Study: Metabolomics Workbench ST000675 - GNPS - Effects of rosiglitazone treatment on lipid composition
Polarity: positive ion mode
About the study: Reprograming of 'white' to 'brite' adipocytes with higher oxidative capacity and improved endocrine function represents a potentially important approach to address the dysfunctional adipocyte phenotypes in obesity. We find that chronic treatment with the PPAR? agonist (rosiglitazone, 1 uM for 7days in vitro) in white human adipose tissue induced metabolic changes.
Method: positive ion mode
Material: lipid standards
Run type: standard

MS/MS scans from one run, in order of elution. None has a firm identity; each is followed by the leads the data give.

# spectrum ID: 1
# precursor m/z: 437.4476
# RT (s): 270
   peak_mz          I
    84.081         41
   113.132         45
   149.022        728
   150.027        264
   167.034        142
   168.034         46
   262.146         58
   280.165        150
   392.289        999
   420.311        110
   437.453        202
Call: Ion formula probably C28H57N2O+. A better scan would help confirm this. Much of the strong signal is not assigned to this ion.

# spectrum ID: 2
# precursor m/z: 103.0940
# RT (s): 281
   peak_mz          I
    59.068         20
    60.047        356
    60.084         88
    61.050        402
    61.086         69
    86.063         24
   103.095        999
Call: Ion formula probably C5H12NO+. The selected precursor is its M+1 isotope peak.

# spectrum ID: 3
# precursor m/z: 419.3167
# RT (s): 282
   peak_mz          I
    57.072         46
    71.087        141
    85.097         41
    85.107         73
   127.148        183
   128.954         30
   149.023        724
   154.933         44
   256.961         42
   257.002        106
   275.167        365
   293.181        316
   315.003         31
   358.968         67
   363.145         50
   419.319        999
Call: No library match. No formula scored well. Small ions: 127.148 C9H19+, 71.087 C5H11+.

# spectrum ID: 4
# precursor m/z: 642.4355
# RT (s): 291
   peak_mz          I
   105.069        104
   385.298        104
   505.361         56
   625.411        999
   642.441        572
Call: Ion formula probably C38H60NO7+.
Structure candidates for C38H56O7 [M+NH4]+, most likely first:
- CCCCCCCCCCCCCCCC(=O)OCC(O)C1OC(c2ccc(C)cc2)OC2COC(c3ccc(C)cc3)OC21 (in silico): 0.10
- not listed: 0.90
Peaks:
- 105.069 C8H9+
- 385.298 C22H41O5+
- 625.411 C38H57O7+ (loss of NH3)
- 642.441 C38H60NO7+ (precursor)

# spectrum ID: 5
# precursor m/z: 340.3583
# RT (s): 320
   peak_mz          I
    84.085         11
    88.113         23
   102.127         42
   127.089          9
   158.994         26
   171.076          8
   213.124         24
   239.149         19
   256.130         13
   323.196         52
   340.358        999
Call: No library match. No formula scored well. Small ions: 102.127 C6H16N+, 88.113 C5H14N+.

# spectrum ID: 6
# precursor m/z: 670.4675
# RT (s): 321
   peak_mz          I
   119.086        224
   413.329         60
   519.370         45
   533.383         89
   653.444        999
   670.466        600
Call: Ion C40H64NO7+, likely [M+NH4]+ of C40H60O7; structure open.
Structure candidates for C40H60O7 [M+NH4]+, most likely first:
- CCCCCCCCCCCCCCCCCC(=O)OCC(O)C1OC(c2ccc(C)cc2)OC2COC(c3ccc(C)cc3)OC21: 0.30
- CCCCCCCCCCCCCCCCCC(=O)OCC(O)C1OC(c2ccc(C)c(C)c2)OC2COC(c3ccccc3)OC21 (in silico): 0.03
- CCCCCCCCCCCCCCCC(=O)OCC(O)C1OC(c2ccc(CC)cc2)OC2COC(c3ccc(CC)cc3)OC21 (in silico): 0.03
- not listed: 0.64
Peaks:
- 119.086 C9H11+
- 413.329 C24H45O5+
- 519.370 C31H51O6+ (loss of C9H13NO)
- 533.383 C32H53O6+ (loss of C8H11NO)
- 653.444 C40H61O7+ (loss of NH3)
- 670.466 C40H64NO7+ (precursor)

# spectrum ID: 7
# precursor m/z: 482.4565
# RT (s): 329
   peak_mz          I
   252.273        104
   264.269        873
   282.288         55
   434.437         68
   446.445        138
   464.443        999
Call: Tentatively the lipid Cer 30:1;O2 (C30H59NO3, [M+H]+).
Peaks:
- 264.269 C18H34N+
- 434.437 C29H56NO+ (loss of CH4O2)
- 464.443 C30H58NO2+ (loss of H2O)

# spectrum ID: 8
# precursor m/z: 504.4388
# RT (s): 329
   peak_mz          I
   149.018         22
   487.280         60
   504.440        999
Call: Composition C30H59NNaO3+; not identified further. This ion alone may not settle the call.

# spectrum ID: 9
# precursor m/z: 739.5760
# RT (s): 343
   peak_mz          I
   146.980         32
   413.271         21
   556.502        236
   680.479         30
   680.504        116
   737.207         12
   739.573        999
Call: Ion C40H81N2NaO6P+, likely [M+Na]+ of C40H81N2O6P; structure open. Likely class: Sphingolipids.
Peaks:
- 680.504 C37H72NNaO6P+ (loss of C3H9N)
- 739.573 C40H81N2NaO6P+ (precursor)

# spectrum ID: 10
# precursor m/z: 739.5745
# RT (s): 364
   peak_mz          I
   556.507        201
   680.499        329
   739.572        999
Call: Ion C40H81N2NaO6P+, likely [M+Na]+ of C40H81N2O6P; structure open. Likely class: Sphingolipids.
Peaks:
- 680.499 C37H72NNaO6P+ (loss of C3H9N)
- 739.572 C40H81N2NaO6P+ (precursor)

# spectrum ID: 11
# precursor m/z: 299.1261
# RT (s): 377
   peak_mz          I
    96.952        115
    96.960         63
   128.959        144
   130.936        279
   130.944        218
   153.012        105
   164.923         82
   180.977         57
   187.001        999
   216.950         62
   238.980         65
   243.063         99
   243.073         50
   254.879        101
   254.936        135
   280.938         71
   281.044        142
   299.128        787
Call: Ion C12H28O2PS2+, likely [M+H]+ of C12H27O2PS2; structure open.
Structure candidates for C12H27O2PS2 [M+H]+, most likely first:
- 2-bis(butan-2-ylsulfanyl)phosphoryloxybutane, CCC(C)OP(=O)(SC(C)CC)SC(C)CC: 0.34
- CCC(C)SP(=S)(OCC(C)C)OCC(C)C: 0.09
- CC(C)COP(=O)(SCC(C)C)SCC(C)C: 0.03
- not listed: 0.54
Peaks:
- 96.952 H2O2PS+
- 187.001 C4H12O2PS2+ (loss of C8H16)
- 243.063 C8H20O2PS2+ (loss of C4H8)
- 299.128 C12H28O2PS2+ (precursor)

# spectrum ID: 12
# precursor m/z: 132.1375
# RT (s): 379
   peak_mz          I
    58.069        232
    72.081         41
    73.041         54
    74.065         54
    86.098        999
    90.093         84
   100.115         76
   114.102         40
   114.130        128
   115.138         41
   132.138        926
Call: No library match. No formula scored well.

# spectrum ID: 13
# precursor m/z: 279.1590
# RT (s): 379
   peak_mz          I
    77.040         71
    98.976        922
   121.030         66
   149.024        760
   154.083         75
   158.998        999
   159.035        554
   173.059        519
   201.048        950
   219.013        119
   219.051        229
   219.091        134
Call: Likely calcium adduct ion: CaC10H27N2O4+.

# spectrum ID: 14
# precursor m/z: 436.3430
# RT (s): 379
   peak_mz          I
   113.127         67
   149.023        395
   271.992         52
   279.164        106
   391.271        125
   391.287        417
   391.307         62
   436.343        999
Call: Ion C26H46NO4+, likely [M+NH4]+ of C26H42O4; structure open. Likely class: Benzene and substituted derivatives.
Peaks:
- 149.023 C8H5O3+
- 391.287 C24H39O4+ (loss of C2H7N)
- 436.343 C26H46NO4+ (precursor)

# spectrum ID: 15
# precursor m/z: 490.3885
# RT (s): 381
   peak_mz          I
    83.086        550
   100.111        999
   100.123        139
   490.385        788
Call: Ion formula probably C30H52NO4+.
Peaks:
- 83.086 C6H11+
- 100.111 C6H14N+
- 490.385 C30H52NO4+ (precursor)
